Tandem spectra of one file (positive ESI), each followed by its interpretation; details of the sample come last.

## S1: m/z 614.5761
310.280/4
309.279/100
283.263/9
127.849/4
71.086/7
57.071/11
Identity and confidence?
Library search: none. No formula scored well. Low-mass fragments fit 71.086 C5H11+, 57.071 C4H9+. tR 8.8 min.

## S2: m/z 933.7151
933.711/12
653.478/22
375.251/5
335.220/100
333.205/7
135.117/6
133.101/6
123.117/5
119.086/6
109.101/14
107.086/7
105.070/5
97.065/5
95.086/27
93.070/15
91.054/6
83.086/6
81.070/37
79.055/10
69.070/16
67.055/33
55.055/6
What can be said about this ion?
Ion formula probably C57H98NaO8+. tR 9.8 min.
Peak assignments: 55.055 = C4H7+ | 67.055 = C5H7+ | 69.070 = C5H9+ | 79.055 = C6H7+ | 81.070 = C6H9+ | 83.086 = C6H11+ | 91.054 = C7H7+ | 93.070 = C7H9+ | 95.086 = C7H11+ | 97.065 = C6H9O+ | 105.070 = C8H9+ | 107.086 = C8H11+ | 109.101 = C8H13+ | 119.086 = C9H11+ | 123.117 = C9H15+ | 133.101 = C10H13+ | 135.117 = C10H15+ | 333.205 = C18H30NaO4+ | 335.220 = C18H32NaO4+ | 375.251 = C21H36NaO4+ | 933.711 = C57H98NaO8+ precursor

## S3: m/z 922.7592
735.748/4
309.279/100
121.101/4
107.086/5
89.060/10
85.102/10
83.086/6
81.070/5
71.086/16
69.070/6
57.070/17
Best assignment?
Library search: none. No formula scored well. Low-mass fragments fit 89.060 C4H9O2+, 85.102 C6H13+, 83.086 C6H11+, 71.086 C5H11+, 69.070 C5H9+, 57.070 C4H9+. tR 8.4 min.

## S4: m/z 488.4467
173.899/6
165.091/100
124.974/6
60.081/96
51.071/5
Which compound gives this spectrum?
Ion formula probably C32H58NO2+. Confidence 0.72. tR 8.7 min.
Peak assignments: 60.081 = C3H10N+ | 165.091 = C10H13O2+

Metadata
Sample origin: Homo sapiens
MS platform: Q Exactive
Study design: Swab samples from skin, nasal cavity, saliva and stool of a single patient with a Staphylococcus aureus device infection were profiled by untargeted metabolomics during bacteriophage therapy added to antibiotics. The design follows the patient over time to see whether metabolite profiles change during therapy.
Material: feces swab
Method: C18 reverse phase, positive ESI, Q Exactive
Clinical group: Staphylococcus aureus device infection
Extract: ethanol-water (9:1)
Treatment: bacteriophage therapy with antibiotics
Time: day 24
Title: Bacteriophage
Tags: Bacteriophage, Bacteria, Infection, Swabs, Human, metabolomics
